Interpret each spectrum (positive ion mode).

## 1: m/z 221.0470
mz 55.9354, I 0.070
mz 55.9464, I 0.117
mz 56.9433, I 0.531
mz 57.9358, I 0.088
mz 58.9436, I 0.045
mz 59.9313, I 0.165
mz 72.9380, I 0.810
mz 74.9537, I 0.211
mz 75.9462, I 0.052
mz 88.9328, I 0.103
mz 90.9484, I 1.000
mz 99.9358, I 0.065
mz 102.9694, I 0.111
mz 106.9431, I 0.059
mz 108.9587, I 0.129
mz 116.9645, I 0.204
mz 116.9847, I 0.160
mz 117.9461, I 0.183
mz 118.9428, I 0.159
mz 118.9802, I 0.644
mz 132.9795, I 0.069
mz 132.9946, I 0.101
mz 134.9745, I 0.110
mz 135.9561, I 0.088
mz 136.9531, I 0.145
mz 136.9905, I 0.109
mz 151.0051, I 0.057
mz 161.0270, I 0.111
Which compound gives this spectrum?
Reads as inorganic or metal-containing ion. (p = 0.80). Observed at 16.3 min.

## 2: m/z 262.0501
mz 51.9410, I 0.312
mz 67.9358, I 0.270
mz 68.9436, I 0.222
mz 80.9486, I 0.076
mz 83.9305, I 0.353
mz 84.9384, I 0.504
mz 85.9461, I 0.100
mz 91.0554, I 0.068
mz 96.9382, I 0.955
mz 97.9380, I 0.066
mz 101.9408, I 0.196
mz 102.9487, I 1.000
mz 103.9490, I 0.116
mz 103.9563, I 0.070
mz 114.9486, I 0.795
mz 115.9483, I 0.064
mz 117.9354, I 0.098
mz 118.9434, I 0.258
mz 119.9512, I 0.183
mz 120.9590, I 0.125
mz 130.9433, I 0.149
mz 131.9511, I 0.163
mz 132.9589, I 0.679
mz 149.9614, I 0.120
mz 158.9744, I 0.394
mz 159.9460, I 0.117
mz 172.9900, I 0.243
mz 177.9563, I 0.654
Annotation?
Reads as inorganic or metal-containing ion. (p = 0.80). Observed at 16.4 min.

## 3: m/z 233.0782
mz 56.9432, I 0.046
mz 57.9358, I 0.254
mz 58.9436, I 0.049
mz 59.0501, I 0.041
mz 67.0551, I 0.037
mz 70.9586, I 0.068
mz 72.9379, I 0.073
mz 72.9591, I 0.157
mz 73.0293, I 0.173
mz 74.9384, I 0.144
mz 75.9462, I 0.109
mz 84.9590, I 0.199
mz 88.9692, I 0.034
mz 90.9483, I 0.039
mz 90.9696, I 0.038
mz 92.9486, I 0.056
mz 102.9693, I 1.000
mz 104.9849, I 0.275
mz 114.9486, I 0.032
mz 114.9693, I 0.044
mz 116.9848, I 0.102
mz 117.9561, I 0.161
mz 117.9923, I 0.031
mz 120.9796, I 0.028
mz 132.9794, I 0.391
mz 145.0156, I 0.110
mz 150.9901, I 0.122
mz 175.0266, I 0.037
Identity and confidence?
Tentative composition C11H14NaO4+. This spectrum alone may not be enough to confirm it. Some main peaks are unassigned, so the spectrum may be mixed. Observed at 16.4 min.

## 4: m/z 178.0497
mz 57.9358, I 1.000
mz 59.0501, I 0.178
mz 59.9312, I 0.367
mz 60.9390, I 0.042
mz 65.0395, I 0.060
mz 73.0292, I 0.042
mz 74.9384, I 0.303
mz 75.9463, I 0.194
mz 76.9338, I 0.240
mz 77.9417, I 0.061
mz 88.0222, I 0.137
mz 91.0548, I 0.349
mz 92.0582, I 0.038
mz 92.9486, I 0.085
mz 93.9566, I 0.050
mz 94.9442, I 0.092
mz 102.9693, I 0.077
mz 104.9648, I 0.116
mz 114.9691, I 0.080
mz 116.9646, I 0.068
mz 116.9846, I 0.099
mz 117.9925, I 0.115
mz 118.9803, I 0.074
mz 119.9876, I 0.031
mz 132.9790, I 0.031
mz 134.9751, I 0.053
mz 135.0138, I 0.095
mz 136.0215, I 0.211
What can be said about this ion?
Fragments with one fitting formula: 91.0548 C7H7+, 65.0395 C5H5+. Often a marker: 91.0548 (benzyl or tropylium); isomers are possible. Observed at 16.4 min.

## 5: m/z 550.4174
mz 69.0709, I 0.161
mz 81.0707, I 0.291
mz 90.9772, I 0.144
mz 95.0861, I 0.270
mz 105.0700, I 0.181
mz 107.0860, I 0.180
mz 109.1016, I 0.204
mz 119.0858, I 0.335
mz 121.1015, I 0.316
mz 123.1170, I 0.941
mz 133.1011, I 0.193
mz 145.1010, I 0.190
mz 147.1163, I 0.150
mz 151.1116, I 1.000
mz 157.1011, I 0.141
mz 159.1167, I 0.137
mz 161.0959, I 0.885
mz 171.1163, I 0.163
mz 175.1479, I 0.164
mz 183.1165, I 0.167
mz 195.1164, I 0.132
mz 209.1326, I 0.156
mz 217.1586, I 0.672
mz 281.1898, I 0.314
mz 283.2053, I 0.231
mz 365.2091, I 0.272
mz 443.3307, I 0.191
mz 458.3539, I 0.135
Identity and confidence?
Fragments with one fitting formula: 123.1170 C9H15+, 121.1015 C9H13+, 119.0858 C9H11+, 109.1016 C8H13+, 107.0860 C8H11+, 105.0700 C8H9+, 95.0861 C7H11+, 81.0707 C6H9+. Observed at 16.5 min.

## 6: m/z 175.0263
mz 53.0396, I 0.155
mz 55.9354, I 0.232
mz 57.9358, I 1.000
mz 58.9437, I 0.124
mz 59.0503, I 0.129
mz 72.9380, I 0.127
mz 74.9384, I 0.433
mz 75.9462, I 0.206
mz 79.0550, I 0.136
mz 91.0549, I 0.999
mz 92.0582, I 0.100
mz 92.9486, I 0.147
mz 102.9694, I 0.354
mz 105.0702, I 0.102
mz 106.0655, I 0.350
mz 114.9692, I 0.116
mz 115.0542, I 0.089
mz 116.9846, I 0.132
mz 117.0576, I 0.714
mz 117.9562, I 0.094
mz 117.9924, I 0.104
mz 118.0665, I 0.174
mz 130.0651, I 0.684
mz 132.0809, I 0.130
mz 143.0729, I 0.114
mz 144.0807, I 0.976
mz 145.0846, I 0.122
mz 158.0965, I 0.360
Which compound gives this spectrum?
No annotation. Observed at 16.5 min.

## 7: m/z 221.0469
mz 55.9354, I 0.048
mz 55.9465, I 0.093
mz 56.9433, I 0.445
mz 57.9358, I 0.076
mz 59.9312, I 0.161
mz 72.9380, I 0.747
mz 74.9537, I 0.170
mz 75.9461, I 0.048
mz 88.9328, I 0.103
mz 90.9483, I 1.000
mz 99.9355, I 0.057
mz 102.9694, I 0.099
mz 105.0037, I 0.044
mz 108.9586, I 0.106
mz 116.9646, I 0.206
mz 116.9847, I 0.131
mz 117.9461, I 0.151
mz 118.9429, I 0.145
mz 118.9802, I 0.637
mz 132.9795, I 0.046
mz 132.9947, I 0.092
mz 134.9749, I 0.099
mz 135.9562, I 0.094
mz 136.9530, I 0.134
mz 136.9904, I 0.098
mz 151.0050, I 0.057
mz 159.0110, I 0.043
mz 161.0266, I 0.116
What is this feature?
Reads as inorganic or metal-containing ion. (p = 0.80). Observed at 16.5 min.

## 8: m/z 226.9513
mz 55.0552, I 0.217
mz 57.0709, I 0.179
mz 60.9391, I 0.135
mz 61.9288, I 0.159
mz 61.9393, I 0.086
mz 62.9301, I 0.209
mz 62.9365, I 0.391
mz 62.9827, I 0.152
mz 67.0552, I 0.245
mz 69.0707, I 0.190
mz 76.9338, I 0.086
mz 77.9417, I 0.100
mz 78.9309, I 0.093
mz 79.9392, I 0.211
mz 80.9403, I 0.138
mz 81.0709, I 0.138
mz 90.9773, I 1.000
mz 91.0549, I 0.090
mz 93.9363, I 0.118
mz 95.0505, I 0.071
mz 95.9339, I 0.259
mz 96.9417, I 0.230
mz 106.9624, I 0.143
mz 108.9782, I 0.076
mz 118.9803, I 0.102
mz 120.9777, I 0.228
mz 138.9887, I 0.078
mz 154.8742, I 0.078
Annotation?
Reads as inorganic or metal-containing ion. (p = 0.65). Observed at 16.5 min.

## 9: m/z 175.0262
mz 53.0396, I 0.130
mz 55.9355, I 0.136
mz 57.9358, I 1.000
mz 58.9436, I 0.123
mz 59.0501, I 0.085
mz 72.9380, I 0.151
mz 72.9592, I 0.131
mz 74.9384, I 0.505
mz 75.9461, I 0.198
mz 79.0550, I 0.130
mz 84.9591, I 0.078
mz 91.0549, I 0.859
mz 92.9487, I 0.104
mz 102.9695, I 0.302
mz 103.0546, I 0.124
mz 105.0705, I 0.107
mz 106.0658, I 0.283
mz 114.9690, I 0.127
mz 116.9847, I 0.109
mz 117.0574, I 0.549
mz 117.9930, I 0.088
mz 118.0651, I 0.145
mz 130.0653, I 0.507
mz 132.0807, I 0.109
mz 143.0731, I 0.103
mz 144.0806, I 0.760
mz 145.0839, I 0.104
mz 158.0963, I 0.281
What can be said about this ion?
Not annotated. Observed at 16.6 min.

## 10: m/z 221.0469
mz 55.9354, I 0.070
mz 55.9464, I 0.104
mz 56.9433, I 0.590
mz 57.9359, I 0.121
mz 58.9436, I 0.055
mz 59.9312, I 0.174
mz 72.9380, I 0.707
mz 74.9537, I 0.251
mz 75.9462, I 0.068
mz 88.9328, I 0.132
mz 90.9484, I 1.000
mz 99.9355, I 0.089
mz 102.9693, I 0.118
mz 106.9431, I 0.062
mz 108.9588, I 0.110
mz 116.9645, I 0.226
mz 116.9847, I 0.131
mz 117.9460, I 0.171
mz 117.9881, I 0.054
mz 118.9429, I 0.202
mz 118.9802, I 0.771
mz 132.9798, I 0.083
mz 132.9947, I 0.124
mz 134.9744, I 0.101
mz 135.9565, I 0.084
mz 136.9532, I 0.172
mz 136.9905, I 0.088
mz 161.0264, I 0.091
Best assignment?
Reads as inorganic or metal-containing ion. (p = 0.80). Observed at 16.7 min.

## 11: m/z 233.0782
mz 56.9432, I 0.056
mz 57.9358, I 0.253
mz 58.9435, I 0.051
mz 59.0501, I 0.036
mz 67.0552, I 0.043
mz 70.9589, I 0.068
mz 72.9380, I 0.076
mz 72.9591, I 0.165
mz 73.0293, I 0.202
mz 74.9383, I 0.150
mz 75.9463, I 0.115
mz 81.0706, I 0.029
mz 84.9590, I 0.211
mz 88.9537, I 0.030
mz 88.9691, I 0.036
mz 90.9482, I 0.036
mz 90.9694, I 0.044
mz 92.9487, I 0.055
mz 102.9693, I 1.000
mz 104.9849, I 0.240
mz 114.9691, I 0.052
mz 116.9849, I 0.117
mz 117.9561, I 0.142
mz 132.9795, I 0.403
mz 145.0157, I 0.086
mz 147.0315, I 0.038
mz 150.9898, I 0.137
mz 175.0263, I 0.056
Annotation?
Tentative composition C11H14NaO4+. This spectrum alone may not be enough to confirm it. Some main peaks are unassigned, so the spectrum may be mixed. Observed at 16.8 min.

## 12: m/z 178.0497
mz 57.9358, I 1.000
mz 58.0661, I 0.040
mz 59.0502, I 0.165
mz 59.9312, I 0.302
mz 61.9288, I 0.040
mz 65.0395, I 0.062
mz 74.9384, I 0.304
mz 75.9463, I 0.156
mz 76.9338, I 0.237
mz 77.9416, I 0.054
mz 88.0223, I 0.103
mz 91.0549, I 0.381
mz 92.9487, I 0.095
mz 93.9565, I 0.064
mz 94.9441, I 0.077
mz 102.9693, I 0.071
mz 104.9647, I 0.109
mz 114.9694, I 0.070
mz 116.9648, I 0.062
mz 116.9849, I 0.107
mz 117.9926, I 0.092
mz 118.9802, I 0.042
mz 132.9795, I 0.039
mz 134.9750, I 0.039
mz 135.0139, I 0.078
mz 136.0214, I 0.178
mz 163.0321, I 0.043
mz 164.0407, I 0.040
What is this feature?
Fragments with one fitting formula: 91.0549 C7H7+, 65.0395 C5H5+. Often a marker: 91.0549 (benzyl or tropylium); isomers are possible. Observed at 16.8 min.

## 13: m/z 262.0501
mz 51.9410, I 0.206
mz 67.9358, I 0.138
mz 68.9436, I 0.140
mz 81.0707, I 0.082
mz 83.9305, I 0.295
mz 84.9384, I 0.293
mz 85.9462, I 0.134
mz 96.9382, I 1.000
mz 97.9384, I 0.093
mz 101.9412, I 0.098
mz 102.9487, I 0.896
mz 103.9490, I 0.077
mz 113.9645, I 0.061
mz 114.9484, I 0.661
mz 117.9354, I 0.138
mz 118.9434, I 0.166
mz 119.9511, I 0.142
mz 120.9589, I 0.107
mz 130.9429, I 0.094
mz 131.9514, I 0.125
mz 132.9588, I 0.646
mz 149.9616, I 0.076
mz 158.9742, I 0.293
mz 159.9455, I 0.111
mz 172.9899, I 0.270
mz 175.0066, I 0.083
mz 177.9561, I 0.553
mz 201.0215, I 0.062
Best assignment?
Reads as inorganic or metal-containing ion. (p = 0.80). Observed at 16.8 min.

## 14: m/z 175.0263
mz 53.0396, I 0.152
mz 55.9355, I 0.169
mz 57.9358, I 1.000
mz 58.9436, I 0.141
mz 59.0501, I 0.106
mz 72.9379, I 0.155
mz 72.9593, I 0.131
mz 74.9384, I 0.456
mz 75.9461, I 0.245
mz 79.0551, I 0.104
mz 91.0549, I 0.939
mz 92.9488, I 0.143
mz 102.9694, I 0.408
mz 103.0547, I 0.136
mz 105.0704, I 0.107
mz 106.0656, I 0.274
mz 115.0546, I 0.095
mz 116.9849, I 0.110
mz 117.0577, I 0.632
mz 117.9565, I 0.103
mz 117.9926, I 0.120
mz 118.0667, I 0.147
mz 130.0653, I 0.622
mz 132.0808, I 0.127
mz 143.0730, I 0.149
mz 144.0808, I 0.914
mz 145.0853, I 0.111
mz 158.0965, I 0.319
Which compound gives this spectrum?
No confident match or formula. Observed at 16.8 min.

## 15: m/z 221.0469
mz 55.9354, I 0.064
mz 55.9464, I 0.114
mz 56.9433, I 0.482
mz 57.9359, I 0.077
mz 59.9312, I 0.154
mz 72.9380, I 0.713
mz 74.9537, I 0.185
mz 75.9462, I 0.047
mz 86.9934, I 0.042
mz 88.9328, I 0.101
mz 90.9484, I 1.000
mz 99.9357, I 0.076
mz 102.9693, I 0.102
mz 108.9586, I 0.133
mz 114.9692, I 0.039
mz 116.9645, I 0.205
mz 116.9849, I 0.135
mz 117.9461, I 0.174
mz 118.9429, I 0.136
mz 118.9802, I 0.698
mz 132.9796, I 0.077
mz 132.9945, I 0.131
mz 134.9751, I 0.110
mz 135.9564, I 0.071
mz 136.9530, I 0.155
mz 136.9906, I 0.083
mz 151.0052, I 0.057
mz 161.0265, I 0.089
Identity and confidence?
Reads as inorganic or metal-containing ion. (p = 0.80). Observed at 16.8 min.

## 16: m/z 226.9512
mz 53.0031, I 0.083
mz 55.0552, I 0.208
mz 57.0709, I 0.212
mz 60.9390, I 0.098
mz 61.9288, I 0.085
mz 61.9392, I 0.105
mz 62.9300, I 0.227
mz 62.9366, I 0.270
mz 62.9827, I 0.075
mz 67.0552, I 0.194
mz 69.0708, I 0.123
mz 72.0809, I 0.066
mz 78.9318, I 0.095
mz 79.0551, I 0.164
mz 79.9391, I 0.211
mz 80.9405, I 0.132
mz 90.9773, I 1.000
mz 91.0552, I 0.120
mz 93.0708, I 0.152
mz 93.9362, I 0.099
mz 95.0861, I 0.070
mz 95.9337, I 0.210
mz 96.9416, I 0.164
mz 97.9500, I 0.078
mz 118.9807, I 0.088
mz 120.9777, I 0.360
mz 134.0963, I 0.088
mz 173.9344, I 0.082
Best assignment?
Reads as inorganic or metal-containing ion. (p = 0.65). Observed at 16.8 min.

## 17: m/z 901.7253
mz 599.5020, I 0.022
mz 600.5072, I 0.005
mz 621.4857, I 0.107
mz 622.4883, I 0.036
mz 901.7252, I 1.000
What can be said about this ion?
Ion formula C57H98NaO6+; adduct and structure open. Observed at 16.9 min.

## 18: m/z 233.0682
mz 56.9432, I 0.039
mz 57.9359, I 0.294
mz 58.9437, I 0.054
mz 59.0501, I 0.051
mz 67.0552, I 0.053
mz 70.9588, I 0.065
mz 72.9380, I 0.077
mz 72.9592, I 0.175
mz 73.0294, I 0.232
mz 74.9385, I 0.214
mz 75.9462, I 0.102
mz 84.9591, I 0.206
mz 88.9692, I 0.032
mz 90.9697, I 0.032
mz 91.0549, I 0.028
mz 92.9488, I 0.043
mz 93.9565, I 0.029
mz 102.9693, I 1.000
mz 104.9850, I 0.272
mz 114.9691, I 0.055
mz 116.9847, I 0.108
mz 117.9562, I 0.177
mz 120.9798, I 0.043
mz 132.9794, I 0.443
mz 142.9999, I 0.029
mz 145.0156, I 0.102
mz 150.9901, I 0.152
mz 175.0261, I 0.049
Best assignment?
Fragments with one fitting formula: 73.0294 C3H5O2+, 67.0552 C5H7+. Observed at 16.9 min.

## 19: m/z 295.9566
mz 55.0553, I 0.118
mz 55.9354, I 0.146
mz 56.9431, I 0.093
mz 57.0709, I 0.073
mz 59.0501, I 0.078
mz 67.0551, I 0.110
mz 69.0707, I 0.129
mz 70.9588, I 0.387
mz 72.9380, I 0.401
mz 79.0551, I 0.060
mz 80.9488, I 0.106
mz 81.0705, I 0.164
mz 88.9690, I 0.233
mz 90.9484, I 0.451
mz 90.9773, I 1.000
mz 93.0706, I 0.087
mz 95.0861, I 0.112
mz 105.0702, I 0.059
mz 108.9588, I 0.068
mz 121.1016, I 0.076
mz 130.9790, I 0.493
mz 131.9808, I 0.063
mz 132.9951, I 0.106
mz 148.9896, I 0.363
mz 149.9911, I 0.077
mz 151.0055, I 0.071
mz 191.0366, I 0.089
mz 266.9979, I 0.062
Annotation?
Reads as iron adduct ion (FeC5H8N2O9+). (p = 0.72). Observed at 16.9 min.

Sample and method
Organism or sample type: Desmonostoc muscorum
Acquired on: Q Exactive Focus
Preparation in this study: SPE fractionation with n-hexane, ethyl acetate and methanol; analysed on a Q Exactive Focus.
Strain: LEGE 12446
Method: Q Exactive Focus
Material: cyanobacterial biomass extract
Study: Desmonostoc muscorum LEGE 12446
Keywords: Cyanobacteria, Natural Products
